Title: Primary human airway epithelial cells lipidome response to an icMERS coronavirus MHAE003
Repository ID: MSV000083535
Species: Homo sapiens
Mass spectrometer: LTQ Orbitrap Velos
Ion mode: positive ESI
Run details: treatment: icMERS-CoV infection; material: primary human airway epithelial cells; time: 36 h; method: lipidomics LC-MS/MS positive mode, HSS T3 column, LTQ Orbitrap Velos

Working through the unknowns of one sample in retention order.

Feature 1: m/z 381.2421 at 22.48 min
149.060 (100) [C9H9O2+] 135.080 (46) [C9H11O+] 203.143 (28) [C14H19O+] 107.049 (13) [C7H7O+] 121.028 (13) [C7H5O2+] 163.112 (12) [C11H15O+] 175.112 (11) [C12H15O+] 109.101 (11) [C8H13+] 151.075 (9) [C9H11O2+] 149.096 (9) [C10H13O+] 259.169 (9) [C17H23O2+] 201.127 (8) [C14H17O+] 123.117 (8) [C9H15+] 97.101 (7) [C7H13+]
Result: Best ion formula, uncertain: C25H33O3+. Estimated probability 0.89.

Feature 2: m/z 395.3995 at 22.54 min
395.400 (100) [C25H51N2O+ (precursor)] 123.117 (25) [C9H15+] 322.310 (21) [C21H40NO+] 378.373 (18) [C25H48NO+] 256.263 (4) [C16H34NO+] 339.208 (3) 140.143 (3) [C9H18N+] 163.111 (1) [C11H15O+] 138.128 (1) [C9H16N+] 109.101 (1) [C8H13+]
Result: Tentatively N-(2,2,6,6-tetramethylpiperidin-4-yl)hexadecanamide, CCCCCCCCCCCCCCCC(=O)NC1CC(C)(C)NC(C)(C)C1 or a related isomer (C25H50N2O, [M+H]+). Class: Fatty Acyls. Estimated probability 0.65.
Structure candidates for C25H50N2O [M+H]+, most likely first: 0.65 N-(2,2,6,6-tetramethylpiperidin-4-yl)hexadecanamide, CCCCCCCCCCCCCCCC(=O)NC1CC(C)(C)NC(C)(C)C1; 0.35 not listed

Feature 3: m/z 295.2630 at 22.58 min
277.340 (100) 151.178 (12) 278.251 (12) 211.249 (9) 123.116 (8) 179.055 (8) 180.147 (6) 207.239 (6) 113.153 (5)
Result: Ion formula C19H35O2+; adduct and structure open. A better scan would help confirm this. Some main peaks are unassigned, so the spectrum may be mixed.

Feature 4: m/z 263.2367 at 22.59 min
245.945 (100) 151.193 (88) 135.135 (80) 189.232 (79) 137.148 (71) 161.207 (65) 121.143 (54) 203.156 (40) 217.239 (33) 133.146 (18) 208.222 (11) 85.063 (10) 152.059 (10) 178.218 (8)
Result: Ion formula C18H31O+; adduct and structure open. A better scan would help confirm this. Some main peaks are unassigned, so the spectrum may be mixed.

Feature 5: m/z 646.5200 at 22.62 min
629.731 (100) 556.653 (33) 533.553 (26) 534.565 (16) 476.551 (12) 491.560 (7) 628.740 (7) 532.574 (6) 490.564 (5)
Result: Likely inorganic or metal-containing ion. A better scan would help confirm this. Estimated probability 0.78.

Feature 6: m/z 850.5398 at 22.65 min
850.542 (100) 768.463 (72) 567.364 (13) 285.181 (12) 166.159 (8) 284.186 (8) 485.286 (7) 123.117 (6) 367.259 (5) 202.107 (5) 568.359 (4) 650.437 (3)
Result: Low-mass fragments fit 166.159 C11H20N+, 123.117 C9H15+.

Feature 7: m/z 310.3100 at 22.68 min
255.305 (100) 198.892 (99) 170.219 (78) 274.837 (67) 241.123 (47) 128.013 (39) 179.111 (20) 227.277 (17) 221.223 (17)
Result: Best ion formula, uncertain: C20H40NO+. Some main peaks are unassigned, so the spectrum may be mixed.

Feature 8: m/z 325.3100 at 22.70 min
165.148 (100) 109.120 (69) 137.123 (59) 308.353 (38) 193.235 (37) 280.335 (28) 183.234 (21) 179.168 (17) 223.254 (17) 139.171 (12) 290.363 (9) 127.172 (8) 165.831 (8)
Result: Ion formula C21H41O2+; adduct and structure open. A better scan would help confirm this. Some main peaks are unassigned, so the spectrum may be mixed.

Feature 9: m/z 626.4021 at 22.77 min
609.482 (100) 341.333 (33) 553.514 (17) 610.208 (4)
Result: Ion formula C37H56NO7+; adduct and structure open. A better scan would help confirm this. Some main peaks are unassigned, so the spectrum may be mixed.

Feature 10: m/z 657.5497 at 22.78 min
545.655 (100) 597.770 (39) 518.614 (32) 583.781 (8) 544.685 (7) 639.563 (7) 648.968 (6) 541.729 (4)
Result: Likely inorganic or metal-containing ion. A better scan would help confirm this. Estimated probability 0.73.

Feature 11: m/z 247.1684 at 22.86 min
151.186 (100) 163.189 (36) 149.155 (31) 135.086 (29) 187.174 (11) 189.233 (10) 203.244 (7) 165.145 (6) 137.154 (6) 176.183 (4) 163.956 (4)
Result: Ion formula C16H23O2+; adduct and structure open. A better scan would help confirm this. Some main peaks are unassigned, so the spectrum may be mixed.

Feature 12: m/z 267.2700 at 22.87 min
267.269 (100) [C18H35O+ (precursor)] 109.101 (25) [C8H13+] 95.086 (23) [C7H11+] 123.117 (16) [C9H15+] 165.164 (8) [C12H21+] 183.174 (7) [C12H23O+] 97.101 (7) [C7H13+] 137.132 (6) [C10H17+] 249.220 (6) 111.117 (5) [C8H15+] 210.185 (5) 151.148 (4) [C11H19+] 113.096 (3) [C7H13O+] 193.194 (3)
Result: C18H35O+; most likely C18H34O as [M+H]+. No structure assigned. Estimated probability 0.72.

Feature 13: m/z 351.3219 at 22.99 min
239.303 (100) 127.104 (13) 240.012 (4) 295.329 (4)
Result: Best ion formula, uncertain: C19H39N6+. A better scan would help confirm this.

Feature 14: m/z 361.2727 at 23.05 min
217.179 (100) [C12H25O3+] 217.970 (16) 249.277 (7) 123.139 (7) 263.311 (6) 151.117 (5)
Result: Best ion formula, uncertain: C23H37O3+. Estimated probability 0.79.
Structure candidates for C23H36O3 [M+H]+, most likely first: 0.16 CCC(=O)OC1CCC2C3CCC4(C)CC(=O)CCC4(C)C3CCC12C; 0.11 Drostanolone propionate, CCC(=O)OC1CCC2C3CCC4CC(=O)C(C)CC4(C)C3CCC12C; 0.09 CCC(=O)OC1CCC2C3CC(C)C4CC(=O)CCC4(C)C3CCC12C; 0.64 not listed

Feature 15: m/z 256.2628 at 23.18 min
196.206 (100) [C13H26N+] 239.261 (53) 197.091 (35) 212.153 (19) 240.172 (10) 169.180 (7) 105.113 (7) 71.960 (6) 135.951 (6) 224.278 (5) 166.048 (5) 241.305 (4) 76.918 (4) 214.260 (4)
Result: Best ion formula, uncertain: C16H34NO+. Estimated probability 0.87.

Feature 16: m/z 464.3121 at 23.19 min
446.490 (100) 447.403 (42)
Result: Ion formula C23H47NO6P+; adduct and structure open. A better scan would help confirm this. Some main peaks are unassigned, so the spectrum may be mixed.

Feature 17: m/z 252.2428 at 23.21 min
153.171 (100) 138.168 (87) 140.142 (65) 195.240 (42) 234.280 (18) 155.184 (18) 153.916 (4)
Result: Ion formula C15H30N3+; adduct and structure open. A better scan would help confirm this. Some main peaks are unassigned, so the spectrum may be mixed.

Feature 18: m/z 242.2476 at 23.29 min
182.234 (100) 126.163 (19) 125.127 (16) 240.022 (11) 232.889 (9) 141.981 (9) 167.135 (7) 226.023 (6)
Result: Best ion formula, uncertain: C15H32NO+. A better scan would help confirm this. Some main peaks are unassigned, so the spectrum may be mixed.

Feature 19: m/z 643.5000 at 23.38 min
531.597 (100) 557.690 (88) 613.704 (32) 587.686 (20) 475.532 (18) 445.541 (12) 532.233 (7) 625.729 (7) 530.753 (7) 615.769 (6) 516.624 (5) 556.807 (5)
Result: Likely inorganic or metal-containing ion. A better scan would help confirm this. Estimated probability 0.78.

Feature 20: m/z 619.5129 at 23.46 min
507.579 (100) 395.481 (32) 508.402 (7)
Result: Likely inorganic or metal-containing ion. A better scan would help confirm this. Estimated probability 0.78.

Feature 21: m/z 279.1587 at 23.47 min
205.157 (100) [C14H21O+] 149.092 (16)
Result: Best ion formula, uncertain: C16H23O4+. Estimated probability 0.87.

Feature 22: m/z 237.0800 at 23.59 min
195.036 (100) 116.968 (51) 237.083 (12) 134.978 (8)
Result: Probably not a sample metabolite as such: calcium adduct ion, CaC8H21O3S+. Estimated probability 0.93.

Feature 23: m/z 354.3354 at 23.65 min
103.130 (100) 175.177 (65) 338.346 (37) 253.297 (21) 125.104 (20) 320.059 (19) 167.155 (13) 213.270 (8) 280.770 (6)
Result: Best ion formula, uncertain: C22H44NO2+. Some main peaks are unassigned, so the spectrum may be mixed.

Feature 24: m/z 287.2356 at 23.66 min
287.237 (100) [C20H31O+ (precursor)] 135.080 (44) [C9H11O+] 109.101 (18) [C8H13+] 149.096 (14) [C10H13O+] 203.143 (10) [C14H19O+] 175.112 (9) [C12H15O+] 189.127 (8) [C13H17O+] 217.158 (8) [C15H21O+] 231.174 (7) [C16H23O+] 95.086 (6) [C7H11+] 165.164 (6) [C12H21+] 161.096 (5) [C11H13O+] 177.067 (4) 107.049 (4) [C7H7O+]
Result: C20H31O+; most likely C20H30O as [M+H]+. No structure assigned. Estimated probability 0.85.

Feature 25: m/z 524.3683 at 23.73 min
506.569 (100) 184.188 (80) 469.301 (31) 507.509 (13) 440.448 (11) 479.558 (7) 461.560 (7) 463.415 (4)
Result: Best ion formula, uncertain: C26H55NO7P+. Some main peaks are unassigned, so the spectrum may be mixed.

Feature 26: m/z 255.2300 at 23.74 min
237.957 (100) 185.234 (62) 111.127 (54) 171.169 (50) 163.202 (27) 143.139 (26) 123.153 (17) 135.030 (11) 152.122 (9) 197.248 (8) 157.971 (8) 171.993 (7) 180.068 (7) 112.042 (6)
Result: Best ion formula, uncertain: C16H31O2+. A better scan would help confirm this. Some main peaks are unassigned, so the spectrum may be mixed.

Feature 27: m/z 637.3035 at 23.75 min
581.242 (100) [C29H43O8P2+] 525.180 (38) [C25H35O8P2+] 393.086 (15) [C15H23O8P2+] 637.304 (14) [C33H51O8P2+ (precursor)] 337.024 (6) 469.117 (4) [C21H27O8P2+]
Result: Best ion formula, uncertain: C33H51O8P2+. This ion alone may not settle the call. Estimated probability 0.60.

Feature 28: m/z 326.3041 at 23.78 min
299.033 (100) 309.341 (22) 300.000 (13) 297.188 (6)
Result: Ion formula C20H40NO2+; adduct and structure open. Some main peaks are unassigned, so the spectrum may be mixed.

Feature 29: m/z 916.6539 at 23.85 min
309.278 (100) [C20H37O2+] 133.086 (14) [C6H13O3+]
Result: [M+NH4]+ of C46H90O16; probably CCCCCCCCC=CCCCCCCCC(=O)OCCOCCOCCOCCOCCOCCOCCOCCOCCOCCOCCOCCOCCOCCO or a near isomer. A better scan would help confirm this. Estimated probability 0.70.
Structure candidates for C46H90O16 [M+NH4]+, most likely first: 0.70 CCCCCCCCC=CCCCCCCCC(=O)OCCOCCOCCOCCOCCOCCOCCOCCOCCOCCOCCOCCOCCOCCO; 0.30 not listed
